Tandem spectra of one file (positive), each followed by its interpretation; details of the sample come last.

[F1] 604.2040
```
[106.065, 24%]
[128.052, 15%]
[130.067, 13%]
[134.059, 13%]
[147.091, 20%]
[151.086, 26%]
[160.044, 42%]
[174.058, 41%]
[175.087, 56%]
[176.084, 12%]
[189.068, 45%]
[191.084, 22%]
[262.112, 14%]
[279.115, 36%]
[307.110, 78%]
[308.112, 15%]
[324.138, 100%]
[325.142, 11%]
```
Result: By mass alone: 147.091 C9H11N2+, 106.065 C7H8N+. Observed at 1.6 min.

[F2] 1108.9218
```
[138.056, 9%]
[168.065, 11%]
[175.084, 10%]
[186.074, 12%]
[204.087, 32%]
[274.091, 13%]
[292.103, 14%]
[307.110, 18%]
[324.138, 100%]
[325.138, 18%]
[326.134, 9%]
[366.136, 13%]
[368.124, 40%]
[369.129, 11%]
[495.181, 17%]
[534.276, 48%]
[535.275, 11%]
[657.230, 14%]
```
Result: By mass alone: 138.056 C7H8NO2+. Observed at 1.6 min.

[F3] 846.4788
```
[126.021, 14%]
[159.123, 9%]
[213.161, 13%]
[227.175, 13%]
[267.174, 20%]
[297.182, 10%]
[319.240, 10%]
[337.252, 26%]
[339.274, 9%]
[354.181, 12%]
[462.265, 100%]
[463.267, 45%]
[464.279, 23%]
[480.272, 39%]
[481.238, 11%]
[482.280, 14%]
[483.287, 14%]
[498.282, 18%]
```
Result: By mass alone: 159.123 C6H15N4O+. Observed at 2.3 min.

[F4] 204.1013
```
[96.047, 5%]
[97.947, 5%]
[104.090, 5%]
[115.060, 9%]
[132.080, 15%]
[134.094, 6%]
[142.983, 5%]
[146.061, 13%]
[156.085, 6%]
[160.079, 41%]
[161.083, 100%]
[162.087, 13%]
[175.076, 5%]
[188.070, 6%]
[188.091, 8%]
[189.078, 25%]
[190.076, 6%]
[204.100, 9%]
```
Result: Ion formula probably C12H14NO2+. The call may need more than this one scan. Observed at 2.4 min.
Peak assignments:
  132.080 C9H10N+ (C3H4O2 lost)
  161.083 C10H11NO+•
  188.070 C11H10NO2+ (CH4 lost)
  189.078 C11H11NO2+•
  204.100 C12H14NO2+ (precursor)

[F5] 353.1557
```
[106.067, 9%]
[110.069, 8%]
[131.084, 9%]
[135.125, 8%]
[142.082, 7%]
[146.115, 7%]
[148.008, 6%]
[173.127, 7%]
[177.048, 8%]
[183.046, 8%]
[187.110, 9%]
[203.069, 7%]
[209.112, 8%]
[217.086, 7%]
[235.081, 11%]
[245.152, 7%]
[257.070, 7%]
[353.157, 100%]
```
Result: Ion formula probably C16H26NaO7+. Another ion of the same compound would help confirm this. Observed at 2.7 min.

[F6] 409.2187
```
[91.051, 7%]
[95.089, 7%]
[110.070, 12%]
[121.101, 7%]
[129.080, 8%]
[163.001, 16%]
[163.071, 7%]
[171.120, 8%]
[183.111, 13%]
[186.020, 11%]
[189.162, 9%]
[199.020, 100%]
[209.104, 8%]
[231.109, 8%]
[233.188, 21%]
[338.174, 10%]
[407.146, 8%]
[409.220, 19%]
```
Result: Ion formula probably C20H34NaO7+. A better scan would help confirm this. Observed at 2.9 min.
Structure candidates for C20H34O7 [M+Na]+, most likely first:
  CCCCCCCCCCCCCC(=O)OCC(O)C1OC(=O)C(O)=C1O: 11%
  CCCCCCCCCCCCC(=O)COC1=C(O)C(=O)OC1C(O)CO: 6%
  CCCCCCCCCCCCCC(=O)OC1=C(O)C(C(O)CO)OC1=O: 3%
  other: 80%
Peak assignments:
  121.101 C9H13+
  163.001 C6H4NaO4+
  189.162 C14H21+
  199.020 C6H8NaO6+
  233.188 C14H26NaO+
  409.220 C20H34NaO7+ (precursor)

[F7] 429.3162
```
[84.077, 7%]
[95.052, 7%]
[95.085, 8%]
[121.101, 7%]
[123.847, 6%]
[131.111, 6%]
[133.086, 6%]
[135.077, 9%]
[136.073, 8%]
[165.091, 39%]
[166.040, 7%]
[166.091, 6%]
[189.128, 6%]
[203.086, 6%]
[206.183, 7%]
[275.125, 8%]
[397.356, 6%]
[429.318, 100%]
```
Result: By mass alone: 133.086 C6H13O3+, 121.101 C9H13+. Often a marker: 133.086 (polyethylene glycol unit); isomers are possible. Observed at 4.5 min.

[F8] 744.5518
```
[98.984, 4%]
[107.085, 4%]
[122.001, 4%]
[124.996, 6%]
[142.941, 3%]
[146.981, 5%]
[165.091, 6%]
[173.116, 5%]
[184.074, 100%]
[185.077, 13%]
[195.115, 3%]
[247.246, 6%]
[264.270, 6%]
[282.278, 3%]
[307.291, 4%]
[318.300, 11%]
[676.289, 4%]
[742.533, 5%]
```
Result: Ion formula probably C41H79NO8P+. Observed at 6.0 min.
Peak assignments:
  98.984 H4O4P+
  165.091 C10H13O2+
  173.116 C9H17O3+
  318.300 C18H40NO3+

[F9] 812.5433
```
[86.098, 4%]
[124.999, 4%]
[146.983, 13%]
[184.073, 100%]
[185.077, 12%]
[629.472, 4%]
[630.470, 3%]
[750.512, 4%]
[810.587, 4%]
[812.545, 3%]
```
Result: Ion formula probably C42H80NNaO10P+. Another ion of the same compound would help confirm this. Observed at 6.1 min.

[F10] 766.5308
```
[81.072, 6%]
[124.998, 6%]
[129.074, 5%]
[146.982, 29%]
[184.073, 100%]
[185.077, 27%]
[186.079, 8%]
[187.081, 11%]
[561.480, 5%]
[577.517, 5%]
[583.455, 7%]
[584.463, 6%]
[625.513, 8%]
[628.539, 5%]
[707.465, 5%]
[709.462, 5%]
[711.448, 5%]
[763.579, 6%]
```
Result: Ion formula probably C41H78NNaO8P+. Another ion of the same compound would help confirm this. Observed at 6.5 min.
Peak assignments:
  146.982 C2H5NaO4P+
  625.513 C39H70NaO4+
  707.465 C38H69NaO8P+ (C3H9N lost)

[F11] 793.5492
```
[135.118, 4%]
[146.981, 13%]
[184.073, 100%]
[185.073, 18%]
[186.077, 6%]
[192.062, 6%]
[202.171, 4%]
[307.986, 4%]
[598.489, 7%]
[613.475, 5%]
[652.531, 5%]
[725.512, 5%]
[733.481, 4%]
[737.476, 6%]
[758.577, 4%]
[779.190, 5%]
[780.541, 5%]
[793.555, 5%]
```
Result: Ion formula probably C44H78N2O8P+. Observed at 6.6 min.
Peak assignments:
  184.073 C5H15NO4P+
  652.531 C42H70NO4+
  733.481 C42H70O8P+ (C2H8N2 lost)
  793.555 C44H78N2O8P+ (precursor)

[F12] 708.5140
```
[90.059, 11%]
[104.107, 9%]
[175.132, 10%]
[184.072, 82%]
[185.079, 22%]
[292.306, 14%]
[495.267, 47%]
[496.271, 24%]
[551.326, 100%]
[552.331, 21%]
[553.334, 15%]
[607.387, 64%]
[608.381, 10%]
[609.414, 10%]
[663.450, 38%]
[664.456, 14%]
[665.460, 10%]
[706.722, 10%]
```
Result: Ion formula probably C37H75NO9P+. A better scan would help confirm this. Observed at 7.5 min.

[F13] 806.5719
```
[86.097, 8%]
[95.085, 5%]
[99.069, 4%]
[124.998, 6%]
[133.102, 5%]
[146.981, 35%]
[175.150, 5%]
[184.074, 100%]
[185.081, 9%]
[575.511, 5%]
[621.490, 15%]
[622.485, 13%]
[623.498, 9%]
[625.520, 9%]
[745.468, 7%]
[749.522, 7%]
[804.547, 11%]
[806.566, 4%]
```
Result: Likely formula C46H80NO8P ([M+H]+, ion C46H81NO8P+). Observed at 7.9 min.
Peak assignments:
  86.097 C5H12N+
  95.085 C7H11+
  184.074 C5H15NO4P+
  185.081 C9H13O4+
  622.485 C40H64NO4+
  625.520 C41H69O4+
  806.566 C46H81NO8P+ (precursor)

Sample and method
Source: Mus musculus
Instrument: impact
Study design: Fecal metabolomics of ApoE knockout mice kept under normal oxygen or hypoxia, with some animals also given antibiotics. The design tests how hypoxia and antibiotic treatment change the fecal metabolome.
Material: feces
Genotype: ApoE knockout
Dataset: ApoE-Knockout Mice Hypoxia Antibiotics
Tags: Fecal, Mouse, Hypoxia
Accession: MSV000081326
